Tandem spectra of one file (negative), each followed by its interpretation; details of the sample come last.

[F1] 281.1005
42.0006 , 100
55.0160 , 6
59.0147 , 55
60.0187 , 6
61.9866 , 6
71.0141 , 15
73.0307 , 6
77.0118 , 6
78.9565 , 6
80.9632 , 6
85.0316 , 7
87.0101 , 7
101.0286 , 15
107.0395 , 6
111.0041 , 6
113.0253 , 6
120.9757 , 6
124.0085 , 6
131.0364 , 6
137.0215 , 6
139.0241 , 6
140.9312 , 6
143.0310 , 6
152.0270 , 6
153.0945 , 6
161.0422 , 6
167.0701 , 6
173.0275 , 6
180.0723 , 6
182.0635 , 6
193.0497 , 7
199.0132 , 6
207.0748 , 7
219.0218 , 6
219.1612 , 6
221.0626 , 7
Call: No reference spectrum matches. No formula scored well. Low-mass fragments fit 87.0101 C3H3O3-, 85.0316 C4H5O2-, 73.0307 C3H5O2-, 71.0141 C3H3O2-, 59.0147 C2H3O2-. The spectrum may be mixed. RT 6.3 min.

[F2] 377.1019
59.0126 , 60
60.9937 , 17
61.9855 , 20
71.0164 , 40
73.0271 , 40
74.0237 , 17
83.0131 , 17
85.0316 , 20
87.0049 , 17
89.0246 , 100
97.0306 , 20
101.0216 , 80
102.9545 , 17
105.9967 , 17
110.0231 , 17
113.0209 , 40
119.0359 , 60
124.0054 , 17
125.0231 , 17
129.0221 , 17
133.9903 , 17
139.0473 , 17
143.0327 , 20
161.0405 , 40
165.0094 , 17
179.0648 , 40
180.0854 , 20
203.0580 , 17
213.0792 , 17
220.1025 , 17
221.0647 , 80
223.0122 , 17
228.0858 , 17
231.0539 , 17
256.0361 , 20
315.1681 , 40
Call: Ion formula probably C16H22ClO8-. Another ion of the same compound would help confirm this. RT 6.3 min.

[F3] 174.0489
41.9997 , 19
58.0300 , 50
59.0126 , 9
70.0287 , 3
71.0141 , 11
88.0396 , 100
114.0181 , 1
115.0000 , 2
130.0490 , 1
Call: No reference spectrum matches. No formula scored well. RT 6.3 min.

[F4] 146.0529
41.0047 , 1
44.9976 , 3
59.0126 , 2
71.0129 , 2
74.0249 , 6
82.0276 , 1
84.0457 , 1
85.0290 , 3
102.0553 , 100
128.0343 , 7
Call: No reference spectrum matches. No formula scored well. RT 6.3 min.

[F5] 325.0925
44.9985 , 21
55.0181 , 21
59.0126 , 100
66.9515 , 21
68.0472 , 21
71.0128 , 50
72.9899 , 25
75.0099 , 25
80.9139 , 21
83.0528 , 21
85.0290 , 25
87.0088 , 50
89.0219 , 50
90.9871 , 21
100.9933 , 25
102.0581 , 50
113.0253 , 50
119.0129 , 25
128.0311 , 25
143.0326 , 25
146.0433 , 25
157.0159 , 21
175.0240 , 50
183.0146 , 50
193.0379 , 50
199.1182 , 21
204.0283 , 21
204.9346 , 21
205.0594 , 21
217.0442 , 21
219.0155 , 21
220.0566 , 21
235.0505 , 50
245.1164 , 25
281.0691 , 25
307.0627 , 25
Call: Ion formula probably C15H17O8-. RT 6.3 min.

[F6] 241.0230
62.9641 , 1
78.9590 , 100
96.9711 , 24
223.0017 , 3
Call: Likely inorganic or metal-containing ion. RT 6.4 min.

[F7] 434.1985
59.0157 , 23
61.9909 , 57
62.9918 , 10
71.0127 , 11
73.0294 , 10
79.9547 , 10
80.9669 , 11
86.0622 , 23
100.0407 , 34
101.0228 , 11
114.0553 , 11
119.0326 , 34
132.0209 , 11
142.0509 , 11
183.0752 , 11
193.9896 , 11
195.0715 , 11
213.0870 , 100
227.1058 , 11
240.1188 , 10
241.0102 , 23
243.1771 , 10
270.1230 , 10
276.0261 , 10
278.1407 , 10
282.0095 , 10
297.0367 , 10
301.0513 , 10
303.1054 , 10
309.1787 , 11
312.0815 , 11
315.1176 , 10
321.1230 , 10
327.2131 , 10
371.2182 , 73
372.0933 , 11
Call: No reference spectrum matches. No formula scored well. Low-mass fragments fit 86.0622 C4H8NO-, 73.0294 C3H5O2-, 59.0157 C2H3O2-. RT 6.4 min.

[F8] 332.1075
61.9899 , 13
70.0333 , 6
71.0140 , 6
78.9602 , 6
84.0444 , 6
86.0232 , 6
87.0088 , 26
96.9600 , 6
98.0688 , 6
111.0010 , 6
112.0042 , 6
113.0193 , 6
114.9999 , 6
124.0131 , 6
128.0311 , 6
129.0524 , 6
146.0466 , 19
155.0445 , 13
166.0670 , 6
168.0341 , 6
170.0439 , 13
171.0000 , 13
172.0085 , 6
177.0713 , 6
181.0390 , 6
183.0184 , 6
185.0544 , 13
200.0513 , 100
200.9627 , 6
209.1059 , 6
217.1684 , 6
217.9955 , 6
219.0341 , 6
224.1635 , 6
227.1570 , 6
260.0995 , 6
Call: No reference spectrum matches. No formula scored well. Low-mass fragments fit 112.0042 C4H2NO3-, 87.0088 C3H3O3-, 71.0140 C3H3O2-. RT 6.4 min.

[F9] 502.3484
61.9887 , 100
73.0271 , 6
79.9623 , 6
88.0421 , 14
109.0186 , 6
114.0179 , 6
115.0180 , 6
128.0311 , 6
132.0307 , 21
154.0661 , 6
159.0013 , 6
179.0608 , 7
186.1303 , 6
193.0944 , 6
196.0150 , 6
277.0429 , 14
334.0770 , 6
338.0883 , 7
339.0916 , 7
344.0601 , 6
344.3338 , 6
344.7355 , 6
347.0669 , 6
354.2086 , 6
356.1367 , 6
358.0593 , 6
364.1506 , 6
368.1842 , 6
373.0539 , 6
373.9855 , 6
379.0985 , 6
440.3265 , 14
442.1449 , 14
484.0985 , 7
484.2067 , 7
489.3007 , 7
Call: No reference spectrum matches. Tentative formulas, best first: C30H48NO5- (36% of fragment height). Low-mass fragments fit 88.0421 C3H6NO2-. RT 6.5 min.

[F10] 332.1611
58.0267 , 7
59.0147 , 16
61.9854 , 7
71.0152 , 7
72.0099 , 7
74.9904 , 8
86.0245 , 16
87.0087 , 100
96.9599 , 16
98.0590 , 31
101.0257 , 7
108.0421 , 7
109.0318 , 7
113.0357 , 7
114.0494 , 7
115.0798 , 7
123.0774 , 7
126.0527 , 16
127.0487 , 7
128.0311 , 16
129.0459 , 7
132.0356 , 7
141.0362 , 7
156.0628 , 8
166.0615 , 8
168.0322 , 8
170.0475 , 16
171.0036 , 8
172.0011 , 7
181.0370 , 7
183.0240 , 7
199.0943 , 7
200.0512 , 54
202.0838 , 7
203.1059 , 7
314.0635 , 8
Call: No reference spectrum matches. No formula scored well. Low-mass fragments fit 113.0357 C4H5N2O2-, 87.0087 C3H3O3-, 86.0245 C3H4NO2-, 72.0099 C2H2NO2-, 71.0152 C3H3O2-, 59.0147 C2H3O2-. RT 6.5 min.

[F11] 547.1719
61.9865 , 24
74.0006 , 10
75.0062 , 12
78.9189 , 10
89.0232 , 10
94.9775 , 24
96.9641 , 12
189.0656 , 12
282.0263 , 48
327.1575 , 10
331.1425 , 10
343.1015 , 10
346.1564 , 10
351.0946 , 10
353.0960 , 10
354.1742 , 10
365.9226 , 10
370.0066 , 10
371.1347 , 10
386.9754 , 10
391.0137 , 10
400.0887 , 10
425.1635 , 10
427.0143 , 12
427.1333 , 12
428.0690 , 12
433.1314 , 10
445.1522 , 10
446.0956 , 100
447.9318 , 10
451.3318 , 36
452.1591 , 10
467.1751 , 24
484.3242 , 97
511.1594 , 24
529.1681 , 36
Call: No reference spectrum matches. No formula scored well. Losses from the precursor: H2O to 529.1681, 2 H2O to 511.1594. RT 6.5 min.

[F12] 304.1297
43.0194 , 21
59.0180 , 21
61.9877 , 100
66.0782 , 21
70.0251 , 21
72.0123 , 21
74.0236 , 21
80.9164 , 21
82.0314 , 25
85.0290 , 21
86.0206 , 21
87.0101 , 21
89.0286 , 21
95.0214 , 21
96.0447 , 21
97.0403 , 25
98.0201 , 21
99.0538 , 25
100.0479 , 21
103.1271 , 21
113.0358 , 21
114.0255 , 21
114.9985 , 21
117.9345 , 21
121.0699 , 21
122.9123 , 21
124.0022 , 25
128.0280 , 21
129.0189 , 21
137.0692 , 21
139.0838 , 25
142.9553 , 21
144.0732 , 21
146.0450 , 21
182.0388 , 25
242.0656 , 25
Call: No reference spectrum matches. No formula scored well. Low-mass fragments fit 87.0101 C3H3O3-, 82.0314 C4H4NO-, 43.0194 C2H3O-. RT 6.5 min.

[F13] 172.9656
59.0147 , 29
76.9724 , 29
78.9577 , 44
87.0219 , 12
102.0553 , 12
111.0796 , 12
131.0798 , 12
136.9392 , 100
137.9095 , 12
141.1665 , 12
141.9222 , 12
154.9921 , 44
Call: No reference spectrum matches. No formula scored well. RT 6.5 min.

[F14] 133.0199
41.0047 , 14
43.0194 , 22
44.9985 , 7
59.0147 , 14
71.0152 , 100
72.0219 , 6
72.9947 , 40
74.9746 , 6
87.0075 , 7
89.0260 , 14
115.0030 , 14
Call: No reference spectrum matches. No formula scored well. Low-mass fragments fit 71.0152 C3H3O2-, 59.0147 C2H3O2-, 43.0194 C2H3O-, 41.0047 C2HO-. RT 6.5 min.

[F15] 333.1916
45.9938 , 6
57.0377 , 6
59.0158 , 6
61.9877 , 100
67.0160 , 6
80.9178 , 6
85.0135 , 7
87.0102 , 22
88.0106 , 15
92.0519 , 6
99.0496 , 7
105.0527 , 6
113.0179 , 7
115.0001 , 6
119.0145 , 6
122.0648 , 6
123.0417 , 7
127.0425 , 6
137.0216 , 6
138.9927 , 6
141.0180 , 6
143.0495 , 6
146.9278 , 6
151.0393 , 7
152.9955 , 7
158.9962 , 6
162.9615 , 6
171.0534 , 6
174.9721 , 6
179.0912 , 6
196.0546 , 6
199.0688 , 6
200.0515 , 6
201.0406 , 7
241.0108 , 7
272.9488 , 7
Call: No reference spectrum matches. No formula scored well. Low-mass fragments fit 92.0519 C6H6N-, 87.0102 C3H3O3-, 59.0158 C2H3O2-. RT 6.5 min.

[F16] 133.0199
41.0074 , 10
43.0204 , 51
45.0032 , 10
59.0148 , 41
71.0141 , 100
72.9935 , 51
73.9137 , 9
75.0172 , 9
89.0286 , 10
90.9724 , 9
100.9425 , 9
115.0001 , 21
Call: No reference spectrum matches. No formula scored well. Low-mass fragments fit 71.0141 C3H3O2-, 59.0148 C2H3O2-, 43.0204 C2H3O-. RT 6.5 min.

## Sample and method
Source: Haliotis discus hannai
MS platform: ABI Sciex 5600 TripleTOF
Preparation in this study: Hepatopancreas of three pooled abalones ground in liquid nitrogen, extracted with methanol:acetonitrile:water 2:2:1, dried and reconstituted; HILIC UHPLC (BEH Amide) on TripleTOF 6600, positive and negative mode.
Material: hepatopancreas
Method: negative ion mode, HILIC
Acclimation: 30 °C for 62 days
Treatment: 31 °C acute heat for 3 hours
Run details: chromatography: HILIC; Acquity UPLC BEH Amide (100 x 2.1mm, 1.7µm)
Title: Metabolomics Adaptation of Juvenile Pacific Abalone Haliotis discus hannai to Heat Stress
